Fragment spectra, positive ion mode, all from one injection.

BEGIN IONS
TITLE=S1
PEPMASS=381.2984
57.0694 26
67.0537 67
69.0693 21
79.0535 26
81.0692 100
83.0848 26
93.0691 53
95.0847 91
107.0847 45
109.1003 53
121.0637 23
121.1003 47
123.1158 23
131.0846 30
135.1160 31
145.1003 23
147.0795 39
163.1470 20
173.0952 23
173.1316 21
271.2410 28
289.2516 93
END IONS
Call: Ion C23H41O4+, likely [M+H]+ of C23H40O4; structure open. Class: Glycerolipids. Retention 815 s.
Fragment ions: 57.0694 C4H9+ | 67.0537 C5H7+ | 69.0693 C5H9+ | 79.0535 C6H7+ | 81.0692 C6H9+ | 83.0848 C6H11+ | 93.0691 C7H9+ | 95.0847 C7H11+ | 107.0847 C8H11+ | 109.1003 C8H13+ | 121.0637 C8H9O+ | 121.1003 C9H13+ | 123.1158 C9H15+ | 131.0846 C10H11+ | 135.1160 C10H15+ | 145.1003 C11H13+ | 147.0795 C10H11O+ | 163.1470 C12H19+ | 173.0952 C12H13O+ | 173.1316 C13H17+

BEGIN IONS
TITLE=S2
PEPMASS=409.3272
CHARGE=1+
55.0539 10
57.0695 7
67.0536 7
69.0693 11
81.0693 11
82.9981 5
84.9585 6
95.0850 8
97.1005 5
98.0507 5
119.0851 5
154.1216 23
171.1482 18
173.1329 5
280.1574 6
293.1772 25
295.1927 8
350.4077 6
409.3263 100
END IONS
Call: Fragments with one fitting formula: 171.1482 C9H19N2O+, 154.1216 C9H16NO+, 119.0851 C9H11+, 97.1005 C7H13+, 95.0850 C7H11+, 81.0693 C6H9+, 69.0693 C5H9+, 67.0536 C5H7+, 57.0695 C4H9+, 55.0539 C4H7+. No formula scored well. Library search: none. Retention 815 s.

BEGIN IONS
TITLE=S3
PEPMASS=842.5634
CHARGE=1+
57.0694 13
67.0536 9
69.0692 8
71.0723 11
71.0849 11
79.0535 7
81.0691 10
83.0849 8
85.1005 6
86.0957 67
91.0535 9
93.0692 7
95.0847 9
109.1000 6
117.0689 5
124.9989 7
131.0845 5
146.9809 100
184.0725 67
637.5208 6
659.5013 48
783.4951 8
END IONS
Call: Ion C47H82NNaO8P+, likely [M+Na]+ of C47H82NO8P; structure open. Class: Glycerophospholipids. Retention 816 s.
Fragment ions: 57.0694 C4H9+ | 67.0536 C5H7+ | 69.0692 C5H9+ | 71.0849 C5H11+ | 79.0535 C6H7+ | 81.0691 C6H9+ | 83.0849 C6H11+ | 85.1005 C6H13+ | 86.0957 C5H12N+ | 91.0535 C7H7+ | 93.0692 C7H9+ | 95.0847 C7H11+ | 109.1000 C8H13+ | 117.0689 C9H9+ | 131.0845 C10H11+ | 146.9809 C2H5NaO4P+

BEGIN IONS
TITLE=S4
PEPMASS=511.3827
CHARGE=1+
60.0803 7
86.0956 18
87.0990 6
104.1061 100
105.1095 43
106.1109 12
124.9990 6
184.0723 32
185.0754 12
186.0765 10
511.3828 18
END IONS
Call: Fragments with one fitting formula: 104.1061 C5H14NO+, 86.0956 C5H12N+, 60.0803 C3H10N+. No formula scored well. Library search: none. Retention 816 s.

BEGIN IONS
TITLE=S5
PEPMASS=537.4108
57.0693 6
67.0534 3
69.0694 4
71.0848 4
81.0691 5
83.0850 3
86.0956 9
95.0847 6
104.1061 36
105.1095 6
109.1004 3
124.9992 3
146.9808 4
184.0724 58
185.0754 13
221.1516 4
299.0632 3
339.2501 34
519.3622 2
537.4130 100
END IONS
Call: Fragments with one fitting formula: 109.1004 C8H13+, 104.1061 C5H14NO+, 95.0847 C7H11+, 86.0956 C5H12N+, 81.0691 C6H9+, 71.0848 C5H11+, 69.0694 C5H9+, 57.0693 C4H9+. No formula scored well. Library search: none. Retention 816 s.

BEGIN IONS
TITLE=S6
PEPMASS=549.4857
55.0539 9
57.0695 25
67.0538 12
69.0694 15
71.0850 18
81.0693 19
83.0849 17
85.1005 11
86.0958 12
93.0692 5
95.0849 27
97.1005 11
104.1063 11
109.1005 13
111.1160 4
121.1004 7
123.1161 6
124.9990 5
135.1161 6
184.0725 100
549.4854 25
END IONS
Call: Fragments with one fitting formula: 135.1161 C10H15+, 123.1161 C9H15+, 121.1004 C9H13+, 109.1005 C8H13+, 104.1063 C5H14NO+, 97.1005 C7H13+, 95.0849 C7H11+, 86.0958 C5H12N+, 85.1005 C6H13+, 83.0849 C6H11+, 81.0693 C6H9+, 71.0850 C5H11+, 69.0694 C5H9+, 67.0538 C5H7+, 57.0695 C4H9+, 55.0539 C4H7+. No formula scored well. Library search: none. Retention 817 s.

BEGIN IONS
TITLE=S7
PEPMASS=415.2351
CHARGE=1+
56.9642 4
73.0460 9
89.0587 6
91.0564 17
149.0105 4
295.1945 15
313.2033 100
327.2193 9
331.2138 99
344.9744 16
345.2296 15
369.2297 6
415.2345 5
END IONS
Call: Fragments with one fitting formula: 89.0587 C4H9O2+. Formula candidates: C19H35N4O4S+ 0.36. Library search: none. Retention 817 s.

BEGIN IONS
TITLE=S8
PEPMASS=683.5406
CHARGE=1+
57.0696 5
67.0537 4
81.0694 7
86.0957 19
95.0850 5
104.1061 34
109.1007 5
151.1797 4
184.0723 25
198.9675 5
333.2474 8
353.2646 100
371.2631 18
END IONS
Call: Fragments with one fitting formula: 104.1061 C5H14NO+, 86.0957 C5H12N+, 81.0694 C6H9+, 57.0696 C4H9+. No formula scored well. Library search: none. Retention 817 s.

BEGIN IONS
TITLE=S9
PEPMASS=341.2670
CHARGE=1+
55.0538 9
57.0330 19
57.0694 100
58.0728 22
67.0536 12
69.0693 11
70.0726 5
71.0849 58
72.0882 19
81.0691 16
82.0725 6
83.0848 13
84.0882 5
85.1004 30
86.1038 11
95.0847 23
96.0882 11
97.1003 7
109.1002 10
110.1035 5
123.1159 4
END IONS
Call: Best ion formula, uncertain: C20H37O4+. This spectrum alone may not be enough to confirm it. Retention 818 s.
Fragment ions: 55.0538 C4H7+ | 57.0330 C3H5O+ | 57.0694 C4H9+ | 67.0536 C5H7+ | 69.0693 C5H9+ | 71.0849 C5H11+ | 81.0691 C6H9+ | 83.0848 C6H11+ | 85.1004 C6H13+ | 95.0847 C7H11+ | 97.1003 C7H13+ | 109.1002 C8H13+ | 123.1159 C9H15+

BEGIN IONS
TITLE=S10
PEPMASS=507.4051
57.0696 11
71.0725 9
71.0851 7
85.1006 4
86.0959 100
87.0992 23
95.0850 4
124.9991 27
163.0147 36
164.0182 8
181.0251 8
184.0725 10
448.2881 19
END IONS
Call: Fragments with one fitting formula: 86.0959 C5H12N+, 71.0851 C5H11+, 57.0696 C4H9+. No formula scored well. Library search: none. Retention 818 s.

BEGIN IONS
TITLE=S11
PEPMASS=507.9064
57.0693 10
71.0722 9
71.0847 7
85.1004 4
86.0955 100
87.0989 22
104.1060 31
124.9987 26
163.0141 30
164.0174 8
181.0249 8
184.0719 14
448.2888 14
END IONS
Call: Fragments with one fitting formula: 104.1060 C5H14NO+, 86.0955 C5H12N+, 71.0847 C5H11+, 57.0693 C4H9+. No formula scored well. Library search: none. Retention 819 s.

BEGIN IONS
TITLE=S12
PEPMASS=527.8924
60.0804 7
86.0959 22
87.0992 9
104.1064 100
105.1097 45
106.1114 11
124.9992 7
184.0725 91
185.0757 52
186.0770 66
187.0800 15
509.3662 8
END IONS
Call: Fragments with one fitting formula: 104.1064 C5H14NO+, 86.0959 C5H12N+, 60.0804 C3H10N+. No formula scored well. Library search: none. Retention 819 s.

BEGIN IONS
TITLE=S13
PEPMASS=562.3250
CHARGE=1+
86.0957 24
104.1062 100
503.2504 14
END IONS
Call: A weak lead: LPC 18:0, C26H54NO7P, [M+K]+. Retention 819 s.
Fragment ions: 86.0957 C5H12N+ | 104.1062 C5H14NO+ | 503.2504 C23H45KO7P+ (C3H9N lost)

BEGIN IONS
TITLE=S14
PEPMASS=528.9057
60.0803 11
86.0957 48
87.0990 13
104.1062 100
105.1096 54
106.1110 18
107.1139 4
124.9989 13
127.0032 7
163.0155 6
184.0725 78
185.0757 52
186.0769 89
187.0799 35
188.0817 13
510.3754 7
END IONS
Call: Fragments with one fitting formula: 104.1062 C5H14NO+, 86.0957 C5H12N+, 60.0803 C3H10N+. No formula scored well. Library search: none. Retention 820 s.

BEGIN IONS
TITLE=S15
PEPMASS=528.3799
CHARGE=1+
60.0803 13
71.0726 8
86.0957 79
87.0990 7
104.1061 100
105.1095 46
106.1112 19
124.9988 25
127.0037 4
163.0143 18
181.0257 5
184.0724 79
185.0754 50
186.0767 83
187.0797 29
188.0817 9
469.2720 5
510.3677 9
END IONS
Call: Fragments with one fitting formula: 104.1061 C5H14NO+, 86.0957 C5H12N+, 60.0803 C3H10N+. No formula scored well. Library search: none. Retention 820 s.

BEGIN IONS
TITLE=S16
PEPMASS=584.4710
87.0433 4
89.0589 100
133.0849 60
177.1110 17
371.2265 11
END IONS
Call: Tentatively CCCCCCCCCCCCCCOCCOCCOCCOCCOCCOCCOCCOCCO or a related isomer (C30H62O9, [M+NH4]+). Class: Organooxygen compounds. Retention 820 s.
Candidates for C30H62O9 [M+NH4]+, with the chance of each: CCCCCCCCCCCCCCOCCOCCOCCOCCOCCOCCOCCOCCO (0.60) | other (0.40)
Fragment ions: 87.0433 C4H7O2+ | 89.0589 C4H9O2+ | 133.0849 C6H13O3+ | 177.1110 C8H17O4+

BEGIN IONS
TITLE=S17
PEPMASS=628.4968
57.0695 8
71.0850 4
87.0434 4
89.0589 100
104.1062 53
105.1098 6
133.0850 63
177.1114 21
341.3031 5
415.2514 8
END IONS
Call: Best ion formula, uncertain: C32H70NO10+. Retention 821 s.
Fragment ions: 57.0695 C4H9+ | 71.0850 C5H11+ | 87.0434 C4H7O2+ | 89.0589 C4H9O2+ | 133.0850 C6H13O3+ | 177.1114 C8H17O4+ | 341.3031 C21H41O3+ | 415.2514 C18H39O10+

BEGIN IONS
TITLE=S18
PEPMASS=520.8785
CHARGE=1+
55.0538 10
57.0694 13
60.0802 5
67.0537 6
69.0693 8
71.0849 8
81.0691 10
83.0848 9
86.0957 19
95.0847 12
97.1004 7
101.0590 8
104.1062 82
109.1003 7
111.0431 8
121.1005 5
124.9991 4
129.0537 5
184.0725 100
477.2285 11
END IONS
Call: Fragments with one fitting formula: 111.0431 C6H7O2+, 109.1003 C8H13+, 104.1062 C5H14NO+, 101.0590 C5H9O2+, 97.1004 C7H13+, 95.0847 C7H11+, 86.0957 C5H12N+, 83.0848 C6H11+, 81.0691 C6H9+, 71.0849 C5H11+, 69.0693 C5H9+, 67.0537 C5H7+, 60.0802 C3H10N+, 57.0694 C4H9+, 55.0538 C4H7+. No formula scored well. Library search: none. Retention 821 s.

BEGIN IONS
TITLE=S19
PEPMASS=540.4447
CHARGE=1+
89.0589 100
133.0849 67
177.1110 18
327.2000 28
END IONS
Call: Tentatively CCCCCCCCCCCCCCOCCOCCOCCOCCOCCOCCOCCO or a related isomer (C28H58O8, [M+NH4]+). Class: Organooxygen compounds. Retention 821 s.
Candidates for C28H58O8 [M+NH4]+, with the chance of each: CCCCCCCCCCCCCCOCCOCCOCCOCCOCCOCCOCCO (0.61) | other (0.39)

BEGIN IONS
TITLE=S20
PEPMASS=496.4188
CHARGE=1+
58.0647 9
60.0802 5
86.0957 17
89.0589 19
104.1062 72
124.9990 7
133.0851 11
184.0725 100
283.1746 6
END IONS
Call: Fragments with one fitting formula: 133.0851 C6H13O3+, 104.1062 C5H14NO+, 89.0589 C4H9O2+, 86.0957 C5H12N+, 60.0802 C3H10N+, 58.0647 C3H8N+. No formula scored well. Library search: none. Retention 822 s.

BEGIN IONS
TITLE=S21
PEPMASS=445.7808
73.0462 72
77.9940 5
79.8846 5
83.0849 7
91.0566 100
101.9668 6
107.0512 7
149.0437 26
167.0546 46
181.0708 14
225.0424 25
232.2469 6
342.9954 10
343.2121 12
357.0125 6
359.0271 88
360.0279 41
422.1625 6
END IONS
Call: Likely siloxane background ion. Retention 822 s.

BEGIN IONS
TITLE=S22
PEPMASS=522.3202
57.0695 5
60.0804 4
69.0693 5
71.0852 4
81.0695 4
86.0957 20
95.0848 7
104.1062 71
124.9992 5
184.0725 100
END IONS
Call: Fragments with one fitting formula: 104.1062 C5H14NO+, 95.0848 C7H11+, 86.0957 C5H12N+. No formula scored well. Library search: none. Retention 823 s.

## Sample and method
Organism or sample type: Homo sapiens
Acquired on: Orbitrap Fusion Lumos
Study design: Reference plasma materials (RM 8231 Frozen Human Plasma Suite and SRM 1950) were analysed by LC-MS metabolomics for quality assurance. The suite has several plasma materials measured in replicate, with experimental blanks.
Extract: cold ethanol protein precipitation
Group: suite 2 material B
Material: plasma (NIST RM 8231 suite)
Method: C18 HSS T3, positive mode
Title: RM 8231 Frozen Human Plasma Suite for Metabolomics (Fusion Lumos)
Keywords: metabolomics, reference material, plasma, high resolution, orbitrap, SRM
